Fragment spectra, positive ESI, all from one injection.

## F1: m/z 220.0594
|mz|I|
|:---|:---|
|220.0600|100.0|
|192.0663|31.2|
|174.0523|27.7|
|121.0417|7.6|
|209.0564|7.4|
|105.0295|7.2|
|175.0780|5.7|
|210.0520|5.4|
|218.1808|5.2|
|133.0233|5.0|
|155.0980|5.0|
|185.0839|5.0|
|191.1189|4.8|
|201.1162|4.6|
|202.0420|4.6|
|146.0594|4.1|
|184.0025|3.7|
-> Likely formula C11H9NO4 ([M+H]+, ion C11H10NO4+). Retention time: 2.4 min.

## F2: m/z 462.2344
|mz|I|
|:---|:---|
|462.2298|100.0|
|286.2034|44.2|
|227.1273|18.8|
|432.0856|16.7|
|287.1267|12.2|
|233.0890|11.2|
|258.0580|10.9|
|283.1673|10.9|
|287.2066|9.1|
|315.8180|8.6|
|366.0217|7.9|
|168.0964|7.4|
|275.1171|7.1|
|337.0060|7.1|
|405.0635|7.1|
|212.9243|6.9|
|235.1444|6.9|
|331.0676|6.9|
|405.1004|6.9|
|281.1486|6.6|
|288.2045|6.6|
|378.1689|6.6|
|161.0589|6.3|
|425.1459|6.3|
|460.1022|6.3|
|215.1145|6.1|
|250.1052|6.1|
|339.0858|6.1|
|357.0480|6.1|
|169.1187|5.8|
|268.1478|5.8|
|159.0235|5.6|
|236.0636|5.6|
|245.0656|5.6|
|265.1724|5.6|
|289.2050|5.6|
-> Ion formula probably C21H36NO10+. Possibly formed in the source. Retention time: 2.7 min.

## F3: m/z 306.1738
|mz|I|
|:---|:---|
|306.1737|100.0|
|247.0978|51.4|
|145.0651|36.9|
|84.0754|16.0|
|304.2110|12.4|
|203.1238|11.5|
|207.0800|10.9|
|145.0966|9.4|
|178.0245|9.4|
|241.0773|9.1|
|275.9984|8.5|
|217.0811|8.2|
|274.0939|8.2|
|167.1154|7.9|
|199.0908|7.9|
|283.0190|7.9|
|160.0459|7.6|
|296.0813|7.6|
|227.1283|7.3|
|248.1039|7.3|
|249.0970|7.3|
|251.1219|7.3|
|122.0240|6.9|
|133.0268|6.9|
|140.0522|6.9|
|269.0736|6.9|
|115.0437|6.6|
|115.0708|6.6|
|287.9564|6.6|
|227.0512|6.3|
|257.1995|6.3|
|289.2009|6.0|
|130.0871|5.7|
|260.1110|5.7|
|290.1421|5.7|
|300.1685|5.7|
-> Losses from the precursor: C3H9N to 247.0978. Fragments with one fitting formula: 130.0871 C6H12NO2+. No formula scored well. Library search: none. Retention time: 2.6 min.

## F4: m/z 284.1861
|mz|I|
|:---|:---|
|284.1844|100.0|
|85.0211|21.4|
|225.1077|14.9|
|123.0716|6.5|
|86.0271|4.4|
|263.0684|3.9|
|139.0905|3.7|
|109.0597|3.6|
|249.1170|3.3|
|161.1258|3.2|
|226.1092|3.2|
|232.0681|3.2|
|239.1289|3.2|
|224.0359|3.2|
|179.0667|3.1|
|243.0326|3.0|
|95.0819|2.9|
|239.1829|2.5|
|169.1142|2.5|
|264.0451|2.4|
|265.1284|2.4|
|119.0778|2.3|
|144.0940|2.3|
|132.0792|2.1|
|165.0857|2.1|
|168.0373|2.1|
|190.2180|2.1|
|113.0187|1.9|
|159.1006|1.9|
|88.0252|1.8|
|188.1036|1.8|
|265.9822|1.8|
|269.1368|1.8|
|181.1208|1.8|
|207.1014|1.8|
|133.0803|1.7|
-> Ion formula probably C15H26NO4+. A better scan would help confirm this. Retention time: 2.7 min.

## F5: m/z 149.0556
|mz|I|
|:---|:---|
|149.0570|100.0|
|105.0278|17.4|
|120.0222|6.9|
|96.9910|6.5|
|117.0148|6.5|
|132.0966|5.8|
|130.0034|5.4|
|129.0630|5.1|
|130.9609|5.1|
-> Ion formula probably C7H10NaO2+. A better scan would help confirm this. Retention time: 2.3 min.

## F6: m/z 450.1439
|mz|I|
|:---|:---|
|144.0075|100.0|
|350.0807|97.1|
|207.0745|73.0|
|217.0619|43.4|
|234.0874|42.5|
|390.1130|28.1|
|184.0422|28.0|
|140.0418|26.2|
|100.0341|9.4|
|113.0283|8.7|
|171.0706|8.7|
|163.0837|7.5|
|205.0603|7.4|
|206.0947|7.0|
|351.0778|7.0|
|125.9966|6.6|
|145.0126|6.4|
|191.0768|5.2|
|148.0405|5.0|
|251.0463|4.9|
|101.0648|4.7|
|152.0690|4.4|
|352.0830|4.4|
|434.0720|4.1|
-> No formula scored well. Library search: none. Retention time: 2.3 min.

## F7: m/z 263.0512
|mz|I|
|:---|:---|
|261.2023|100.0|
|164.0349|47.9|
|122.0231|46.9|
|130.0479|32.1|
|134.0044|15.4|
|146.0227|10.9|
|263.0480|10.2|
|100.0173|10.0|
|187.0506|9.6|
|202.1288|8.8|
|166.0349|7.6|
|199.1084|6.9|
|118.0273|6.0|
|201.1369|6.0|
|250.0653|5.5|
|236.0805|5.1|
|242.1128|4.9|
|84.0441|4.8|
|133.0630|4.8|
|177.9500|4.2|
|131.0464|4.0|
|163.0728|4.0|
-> Ion formula probably C9H15N2O3S2+. Retention time: 2.6 min.

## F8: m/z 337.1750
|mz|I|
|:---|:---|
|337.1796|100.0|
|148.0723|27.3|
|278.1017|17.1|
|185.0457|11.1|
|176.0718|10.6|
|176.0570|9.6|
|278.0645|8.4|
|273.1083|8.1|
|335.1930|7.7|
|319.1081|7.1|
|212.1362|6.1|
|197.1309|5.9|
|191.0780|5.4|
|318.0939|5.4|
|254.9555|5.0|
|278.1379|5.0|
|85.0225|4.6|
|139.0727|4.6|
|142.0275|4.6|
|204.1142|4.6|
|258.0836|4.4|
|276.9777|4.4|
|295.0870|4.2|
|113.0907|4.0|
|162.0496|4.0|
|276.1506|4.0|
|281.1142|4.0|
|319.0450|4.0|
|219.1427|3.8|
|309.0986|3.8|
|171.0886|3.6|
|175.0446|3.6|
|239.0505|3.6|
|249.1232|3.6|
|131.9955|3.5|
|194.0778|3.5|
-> Ion formula probably C17H25N2O5+. Another ion of the same compound would help confirm this. Retention time: 2.5 min.

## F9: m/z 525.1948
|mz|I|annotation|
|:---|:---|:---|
|393.1500|100.0|C16H21N6O6+ (C5H8O4 lost)|
|300.1082|29.2||
|361.1233|17.2||
|375.1436|15.5||
|240.0870|15.3||
|216.0870|12.7||
|333.1368|10.0||
|454.0792|8.1||
|515.0229|7.2||
|201.0674|7.0|C16H9+|
|337.1055|7.0||
|335.0213|6.8||
|217.0844|6.5||
|301.1523|6.5||
|204.0854|6.1||
|205.0877|6.1||
|230.0330|6.1||
|319.0702|6.1|C18H11N2O4+|
|394.1438|6.1||
|145.0582|5.9||
|240.0538|5.9||
|301.1190|5.9|C16H17N2O4+|
|356.1241|5.9|C18H18N3O5+ (C3H11N3O5 lost)|
|239.9991|5.7||
|243.1202|5.5||
|326.1115|5.5||
|368.0923|5.5|C16H18NO9+ (C5H11N5O lost)|
|133.0465|5.2||
|194.0236|5.2||
|359.0752|5.2||
|426.0107|5.2||
|265.0981|5.0||
|267.1314|5.0||
|321.0711|5.0||
|384.0706|5.0||
|230.0969|4.8||
-> Ion formula probably C21H29N6O10+. A better scan would help confirm this. Estimated probability 0.71. Retention time: 2.4 min.
Chance of each structure for C21H28N6O10 [M+H]+: COC(=O)NC(C(=O)OC)C(O)Cc1c(C)nc2n(C)c3c(ncn3C3OC(CO)C(O)C3O)c(=O)n12 0.25; COC(=O)NC(CCc1c(CO)nc2n(C)c3c(ncn3C3OC(CO)C(O)C3O)c(=O)n12)C(=O)OC (in silico) 0.04; none of these 0.71

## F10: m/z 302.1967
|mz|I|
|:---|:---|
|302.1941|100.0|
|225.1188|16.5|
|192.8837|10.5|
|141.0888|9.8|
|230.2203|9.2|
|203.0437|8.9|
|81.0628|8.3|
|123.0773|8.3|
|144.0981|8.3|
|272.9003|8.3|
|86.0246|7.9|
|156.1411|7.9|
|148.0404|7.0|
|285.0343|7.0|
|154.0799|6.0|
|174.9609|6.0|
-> Ion formula probably C15H28NO5+. A better scan would help confirm this. Retention time: 1.7 min.

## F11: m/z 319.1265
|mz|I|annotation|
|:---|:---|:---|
|319.1249|100.0|C14H20N2NaO5+ (precursor)|
|301.1134|20.5|C14H18N2NaO4+ (H2O lost)|
|231.1085|10.0|C11H16N2NaO2+ (C3H4O3 lost)|
|267.0852|6.9||
|273.0617|5.8||
|277.1089|5.2||
|120.0761|4.9||
|310.1409|4.9||
|297.0380|4.6||
|76.9990|4.4||
|213.0941|4.4||
|221.0804|4.2|C12H13O4+ (C2H7N2NaO lost)|
|278.0787|4.1||
|114.0475|3.9||
|148.0677|3.9||
|149.0560|3.9||
|150.0650|3.9||
|313.0479|3.9||
|317.1942|3.9||
|94.0191|3.7||
|144.0335|3.7||
|285.1194|3.7||
|299.1027|3.7||
|302.1218|3.7||
|174.9794|3.4||
|178.0856|3.4|C10H12NO2+ (C4H8NNaO3 lost)|
|253.1267|3.4||
|153.0876|3.2||
|186.1127|3.2|C9H16NO3+ (C5H4NNaO2 lost)|
|255.9363|3.2||
|301.1575|3.2||
|307.8591|3.2||
|140.0663|3.0|C5H11NNaO2+ (C9H9NO3 lost)|
|243.1219|3.0|C12H19O5+ (C2HN2Na lost)|
|257.0974|3.0||
|259.0064|3.0||
-> Ion formula probably C14H20N2NaO5+. A better scan would help confirm this. Estimated probability 0.77. Retention time: 2.4 min.

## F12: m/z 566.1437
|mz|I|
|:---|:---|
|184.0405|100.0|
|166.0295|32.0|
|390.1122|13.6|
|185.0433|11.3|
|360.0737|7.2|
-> Ion formula probably C24H28N3O11S+. Estimated probability 0.60. Retention time: 2.6 min.

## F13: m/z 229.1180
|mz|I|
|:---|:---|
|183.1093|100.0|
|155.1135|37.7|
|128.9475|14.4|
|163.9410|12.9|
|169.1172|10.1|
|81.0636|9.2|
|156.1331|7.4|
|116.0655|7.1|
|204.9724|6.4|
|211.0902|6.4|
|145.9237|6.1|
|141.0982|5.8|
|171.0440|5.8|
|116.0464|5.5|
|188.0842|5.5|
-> Ion formula C10H17N2O4+; adduct and structure open. A better scan would help confirm this. Retention time: 1.5 min.

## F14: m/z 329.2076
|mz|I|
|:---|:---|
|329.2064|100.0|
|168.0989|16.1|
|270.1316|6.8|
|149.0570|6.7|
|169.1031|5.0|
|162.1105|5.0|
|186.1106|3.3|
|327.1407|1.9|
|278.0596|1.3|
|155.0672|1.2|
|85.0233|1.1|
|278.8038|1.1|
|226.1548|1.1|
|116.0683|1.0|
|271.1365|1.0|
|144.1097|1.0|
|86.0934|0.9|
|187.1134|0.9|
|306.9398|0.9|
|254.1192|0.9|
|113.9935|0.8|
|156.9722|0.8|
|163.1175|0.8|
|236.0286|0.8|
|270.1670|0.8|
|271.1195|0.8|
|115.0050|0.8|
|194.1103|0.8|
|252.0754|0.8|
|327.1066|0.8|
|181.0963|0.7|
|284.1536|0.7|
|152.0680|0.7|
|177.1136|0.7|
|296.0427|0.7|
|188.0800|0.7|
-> Ion formula probably C16H29N2O5+. A better scan would help confirm this. Retention time: 2.3 min.

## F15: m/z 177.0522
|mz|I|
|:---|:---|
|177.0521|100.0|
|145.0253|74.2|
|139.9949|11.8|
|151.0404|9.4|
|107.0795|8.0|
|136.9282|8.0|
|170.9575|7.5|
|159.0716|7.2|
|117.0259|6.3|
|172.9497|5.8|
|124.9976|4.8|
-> Losses from the precursor: CH4O to 145.0253. No formula scored well. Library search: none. Retention time: 2.4 min.

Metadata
Source: Homo sapiens
Instrument: maXis
Clinical group: healthy
Material: urine
Title: DrugMetabolism
Repository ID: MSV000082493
